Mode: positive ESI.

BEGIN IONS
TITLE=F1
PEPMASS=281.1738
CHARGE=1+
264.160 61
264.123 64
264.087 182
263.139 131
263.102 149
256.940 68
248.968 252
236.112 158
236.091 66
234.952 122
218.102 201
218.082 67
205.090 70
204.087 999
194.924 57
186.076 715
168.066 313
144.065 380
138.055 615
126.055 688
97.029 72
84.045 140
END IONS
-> No formula scored well. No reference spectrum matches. Observed at 0.8 min.

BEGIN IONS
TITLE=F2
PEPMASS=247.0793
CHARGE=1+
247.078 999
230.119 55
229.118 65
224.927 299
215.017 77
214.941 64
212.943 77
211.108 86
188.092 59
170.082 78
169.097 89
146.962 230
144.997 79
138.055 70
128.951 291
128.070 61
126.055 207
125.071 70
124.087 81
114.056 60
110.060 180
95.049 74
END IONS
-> Low-mass fragments fit 114.056 C5H8NO2+. No formula scored well. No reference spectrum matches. Observed at 0.8 min.

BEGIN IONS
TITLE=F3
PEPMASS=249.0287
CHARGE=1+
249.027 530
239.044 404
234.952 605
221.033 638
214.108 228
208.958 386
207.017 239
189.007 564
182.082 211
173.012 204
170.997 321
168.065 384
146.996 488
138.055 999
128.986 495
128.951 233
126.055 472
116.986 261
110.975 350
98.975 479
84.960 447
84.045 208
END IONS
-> Losses from the precursor: CO to 221.033, C2H2O to 207.017, C2H4O2 to 189.007, C5H8O4 to 116.986. Low-mass fragments fit 84.045 C4H6NO+. Possible markers: 84.045 (glutamate or glutamine fragment). No formula scored well. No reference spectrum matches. Observed at 0.9 min.

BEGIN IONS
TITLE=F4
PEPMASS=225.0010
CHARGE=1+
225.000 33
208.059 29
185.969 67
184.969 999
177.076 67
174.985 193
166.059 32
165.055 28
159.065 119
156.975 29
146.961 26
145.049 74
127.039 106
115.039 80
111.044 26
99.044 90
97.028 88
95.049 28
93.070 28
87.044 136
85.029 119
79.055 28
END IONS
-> Low-mass fragments fit 85.029 C4H5O2+. No formula scored well. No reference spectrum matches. Observed at 0.9 min.

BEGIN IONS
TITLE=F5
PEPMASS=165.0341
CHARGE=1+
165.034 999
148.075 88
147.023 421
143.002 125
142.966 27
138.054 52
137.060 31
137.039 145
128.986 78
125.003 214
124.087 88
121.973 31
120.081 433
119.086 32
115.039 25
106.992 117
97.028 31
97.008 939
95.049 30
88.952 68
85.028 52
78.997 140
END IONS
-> Losses from the precursor: H2O to 147.023, CO to 137.039. Low-mass fragments fit 85.028 C4H5O2+. No formula scored well. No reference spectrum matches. Observed at 0.9 min.

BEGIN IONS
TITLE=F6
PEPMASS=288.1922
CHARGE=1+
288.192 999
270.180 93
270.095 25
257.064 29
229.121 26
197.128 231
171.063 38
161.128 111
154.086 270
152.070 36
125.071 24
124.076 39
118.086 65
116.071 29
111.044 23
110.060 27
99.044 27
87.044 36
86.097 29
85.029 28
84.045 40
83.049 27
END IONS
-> Tentative composition C13H26N3O4+. Estimated probability 0.52. Observed at 0.9 min.
Peak assignments: m/z 83.049 C5H7O+ | m/z 84.045 C4H6NO+ | m/z 85.029 C4H5O2+ | m/z 86.097 C5H12N+ | m/z 87.044 C4H7O2+ | m/z 99.044 C5H7O2+ loss of C8H19N3O2 | m/z 110.060 C6H8NO+ loss of C7H18N2O3 | m/z 111.044 C6H7O2+ loss of C7H19N3O2 | m/z 116.071 C5H10NO2+ loss of C8H16N2O2 | m/z 118.086 C5H12NO2+ loss of C8H14N2O2 | m/z 124.076 C7H10NO+ loss of C6H16N2O3 | m/z 125.071 C6H9N2O+ loss of C7H17NO3 | m/z 152.070 C8H10NO2+ loss of C5H16N2O2 | m/z 154.086 C8H12NO2+ loss of C5H14N2O2 | m/z 161.128 C7H17N2O2+ loss of C6H9NO2 | m/z 171.063 C6H9N3O3+• | m/z 197.128 C10H17N2O2+ loss of C3H9NO2 | m/z 270.180 C13H24N3O3+ loss of H2O | m/z 288.192 precursor

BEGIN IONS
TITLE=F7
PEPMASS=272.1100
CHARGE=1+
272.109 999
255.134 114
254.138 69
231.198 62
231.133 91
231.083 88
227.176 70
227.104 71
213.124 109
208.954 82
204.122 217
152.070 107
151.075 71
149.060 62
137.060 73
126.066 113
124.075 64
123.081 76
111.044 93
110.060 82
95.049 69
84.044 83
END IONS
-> Low-mass fragments fit 84.044 C4H6NO+. Possible markers: 84.044 (glutamate or glutamine fragment). No formula scored well. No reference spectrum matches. Observed at 1.0 min.

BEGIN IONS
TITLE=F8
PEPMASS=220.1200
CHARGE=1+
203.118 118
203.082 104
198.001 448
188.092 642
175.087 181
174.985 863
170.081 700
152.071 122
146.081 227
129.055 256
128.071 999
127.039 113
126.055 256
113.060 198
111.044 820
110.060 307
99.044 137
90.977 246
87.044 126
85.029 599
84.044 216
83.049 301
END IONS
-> Low-mass fragments fit 146.081 C6H12NO3+, 85.029 C4H5O2+, 84.044 C4H6NO+. Possible markers: 84.044 (glutamate or glutamine fragment). No formula scored well. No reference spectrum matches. Observed at 1.0 min.

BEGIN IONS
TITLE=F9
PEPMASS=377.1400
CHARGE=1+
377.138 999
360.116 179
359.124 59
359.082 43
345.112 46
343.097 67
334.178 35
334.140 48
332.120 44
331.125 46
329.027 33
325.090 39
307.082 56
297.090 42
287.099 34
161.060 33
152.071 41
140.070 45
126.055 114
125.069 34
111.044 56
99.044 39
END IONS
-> Losses from the precursor: CH3NO to 332.120. No formula scored well. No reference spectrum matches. Observed at 1.0 min.

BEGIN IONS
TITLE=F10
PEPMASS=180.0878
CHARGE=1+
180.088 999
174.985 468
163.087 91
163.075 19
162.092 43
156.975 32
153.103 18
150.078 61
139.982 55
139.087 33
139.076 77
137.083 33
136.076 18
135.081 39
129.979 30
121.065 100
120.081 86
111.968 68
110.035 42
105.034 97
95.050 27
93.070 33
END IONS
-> Tentative composition C7H10N5O+. This spectrum alone may not be enough to confirm it. Observed at 1.1 min.

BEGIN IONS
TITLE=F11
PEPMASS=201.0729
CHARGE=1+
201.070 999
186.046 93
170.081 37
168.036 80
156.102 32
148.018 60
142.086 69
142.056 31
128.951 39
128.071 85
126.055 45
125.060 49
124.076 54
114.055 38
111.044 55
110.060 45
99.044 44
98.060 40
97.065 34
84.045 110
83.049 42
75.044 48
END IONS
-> Low-mass fragments fit 84.045 C4H6NO+, 75.044 C3H7O2+. Possible markers: 84.045 (glutamate or glutamine fragment). No formula scored well. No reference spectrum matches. Observed at 1.1 min.

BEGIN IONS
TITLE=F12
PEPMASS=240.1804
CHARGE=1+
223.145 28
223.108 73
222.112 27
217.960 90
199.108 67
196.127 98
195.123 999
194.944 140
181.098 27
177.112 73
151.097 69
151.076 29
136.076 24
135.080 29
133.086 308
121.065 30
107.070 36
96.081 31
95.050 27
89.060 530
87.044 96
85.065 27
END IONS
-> Likely 3,6,9,12-Tetraoxatetradecan-1-ol, CCOCCOCCOCCOCCO (C10H22O5, [M+NH4]+). Class: Organooxygen compounds. Estimated probability 0.70. Observed at 1.2 min.
Possible structures for C10H22O5 [M+NH4]+ (probability): 3,6,9,12-Tetraoxatetradecan-1-ol, CCOCCOCCOCCOCCO 0.70 | other 0.30
Peak assignments: m/z 87.044 C4H7O2+ loss of C6H19NO3 | m/z 89.060 C4H9O2+ loss of C6H17NO3 | m/z 151.097 C6H15O4+ from *OCCOCCOCCO | m/z 177.112 C8H17O4+ loss of C2H9NO | m/z 195.123 C8H19O5+ loss of C2H7N

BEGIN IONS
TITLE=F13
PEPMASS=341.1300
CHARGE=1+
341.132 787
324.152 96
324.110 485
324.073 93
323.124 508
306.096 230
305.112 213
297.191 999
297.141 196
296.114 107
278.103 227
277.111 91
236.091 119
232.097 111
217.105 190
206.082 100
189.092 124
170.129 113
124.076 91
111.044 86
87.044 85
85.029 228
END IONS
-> Reads as metal adduct ion. Estimated probability 0.55. Observed at 1.2 min.

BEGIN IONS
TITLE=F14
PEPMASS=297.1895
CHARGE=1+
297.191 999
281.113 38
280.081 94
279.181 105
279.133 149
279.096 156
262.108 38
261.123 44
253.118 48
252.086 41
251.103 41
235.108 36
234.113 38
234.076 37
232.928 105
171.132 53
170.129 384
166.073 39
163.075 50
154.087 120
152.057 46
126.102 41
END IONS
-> Low-mass fragments fit 126.102 C6H12N3+. No formula scored well. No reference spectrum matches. Observed at 1.3 min.

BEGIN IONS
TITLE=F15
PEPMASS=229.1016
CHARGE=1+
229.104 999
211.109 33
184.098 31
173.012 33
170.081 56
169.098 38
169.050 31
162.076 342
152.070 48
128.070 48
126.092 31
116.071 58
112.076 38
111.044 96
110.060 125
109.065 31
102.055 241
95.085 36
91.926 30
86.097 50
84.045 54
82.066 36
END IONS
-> Low-mass fragments fit 116.071 C5H10NO2+, 102.055 C4H8NO2+, 95.085 C7H11+, 86.097 C5H12N+, 84.045 C4H6NO+, 82.066 C5H8N+. Possible markers: 84.045 (glutamate or glutamine fragment). No formula scored well. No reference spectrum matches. Observed at 1.5 min.

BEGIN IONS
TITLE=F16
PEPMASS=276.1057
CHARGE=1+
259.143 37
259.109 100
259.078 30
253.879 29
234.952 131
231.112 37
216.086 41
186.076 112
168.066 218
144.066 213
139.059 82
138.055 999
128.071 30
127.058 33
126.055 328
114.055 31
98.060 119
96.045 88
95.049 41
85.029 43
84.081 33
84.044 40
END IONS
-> Likely N-Acetylmuramic Acid, CC(=O)NC1C(O)OC(CO)C(O)C1OC(C)C(=O)O (C11H19NO8, [M+H-H2O]+). Class: Organooxygen compounds. Estimated probability 0.73. Observed at 1.5 min.
Possible structures (probability): N-Acetylmuramic Acid, CC(=O)NC1C(O)OC(CO)C(O)C1OC(C)C(=O)O as [M+H-H2O]+ 0.73 | CC(O)=NC1C2OCC(O2)C(O)C1OC(C)C(=O)O as [M+H]+ 0.13 | other 0.14
Peak assignments: m/z 84.044 C4H6NO+ loss of C7H12O6 | m/z 85.029 C4H5O2+ loss of C7H13NO5 | m/z 95.049 C6H7O+ loss of C5H11NO6 | m/z 96.045 C5H6NO+ loss of C6H12O6 | m/z 98.060 C5H8NO+ loss of C6H10O6 | m/z 126.055 C6H8NO2+ loss of C5H10O5 | m/z 138.055 C7H8NO2+ loss of C4H10O5 | m/z 144.066 C6H10NO3+ loss of C5H8O4 | m/z 168.066 C8H10NO3+ loss of C3H8O4 | m/z 186.076 C8H12NO4+ loss of C3H6O3 | m/z 216.086 C9H14NO5+ loss of C2H4O2

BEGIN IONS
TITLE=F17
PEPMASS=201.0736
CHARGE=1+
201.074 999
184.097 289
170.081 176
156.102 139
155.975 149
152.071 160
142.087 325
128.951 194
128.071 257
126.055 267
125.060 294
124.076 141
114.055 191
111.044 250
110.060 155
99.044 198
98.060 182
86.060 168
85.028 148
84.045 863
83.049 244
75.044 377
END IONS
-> Tentative composition C7H14NaO5+. Much of the strong signal is not assigned to this ion. Observed at 1.5 min.

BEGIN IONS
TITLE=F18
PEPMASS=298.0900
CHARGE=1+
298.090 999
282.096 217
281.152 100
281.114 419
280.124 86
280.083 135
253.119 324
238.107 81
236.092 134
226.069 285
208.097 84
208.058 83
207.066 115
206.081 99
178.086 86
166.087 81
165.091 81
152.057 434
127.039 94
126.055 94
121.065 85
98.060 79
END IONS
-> The ion is C11H17NNaO7+. Another ion of the same compound would help confirm this. Observed at 1.5 min.

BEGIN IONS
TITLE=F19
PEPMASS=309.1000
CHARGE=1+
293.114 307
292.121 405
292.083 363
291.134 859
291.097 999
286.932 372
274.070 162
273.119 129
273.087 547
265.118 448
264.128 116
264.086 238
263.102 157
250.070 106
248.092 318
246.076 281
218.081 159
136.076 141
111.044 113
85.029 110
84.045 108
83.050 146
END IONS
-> Low-mass fragments fit 85.029 C4H5O2+, 84.045 C4H6NO+. No formula scored well. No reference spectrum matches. Observed at 1.5 min.

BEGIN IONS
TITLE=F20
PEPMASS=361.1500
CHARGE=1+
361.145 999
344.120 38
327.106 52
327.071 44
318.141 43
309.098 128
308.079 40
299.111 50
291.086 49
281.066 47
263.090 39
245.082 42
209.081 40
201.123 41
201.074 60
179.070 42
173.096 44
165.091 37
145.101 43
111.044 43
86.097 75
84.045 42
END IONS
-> Low-mass fragments fit 145.101 C11H13+, 86.097 C5H12N+, 84.045 C4H6NO+. Possible markers: 86.097 (leucine or isoleucine immonium), 84.045 (glutamate or glutamine fragment). No formula scored well. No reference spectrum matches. Observed at 1.6 min.

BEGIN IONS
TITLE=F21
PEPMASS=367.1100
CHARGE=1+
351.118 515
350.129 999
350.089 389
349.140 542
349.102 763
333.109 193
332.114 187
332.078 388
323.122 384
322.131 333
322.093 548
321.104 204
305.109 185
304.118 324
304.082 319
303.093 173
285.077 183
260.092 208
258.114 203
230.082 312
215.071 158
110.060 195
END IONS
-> Reads as metal adduct ion. Estimated probability 0.55. Observed at 1.6 min.

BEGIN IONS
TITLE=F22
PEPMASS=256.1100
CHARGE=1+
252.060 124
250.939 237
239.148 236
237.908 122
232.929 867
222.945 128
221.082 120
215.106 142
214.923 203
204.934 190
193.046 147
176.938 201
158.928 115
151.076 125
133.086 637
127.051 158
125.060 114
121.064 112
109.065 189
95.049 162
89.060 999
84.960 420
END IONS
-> Low-mass fragments fit 89.060 C4H9O2+. Possible markers: 89.060 (polyethylene glycol unit). No formula scored well. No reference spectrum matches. Observed at 1.9 min.

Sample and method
Source given for the study: environmental samples
MS platform: Q Exactive
Preparation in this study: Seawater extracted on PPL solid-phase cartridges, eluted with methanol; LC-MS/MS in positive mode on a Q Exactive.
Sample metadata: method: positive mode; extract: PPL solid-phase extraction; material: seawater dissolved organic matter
Project: Marine DOM Hawaii K-Bay Survey
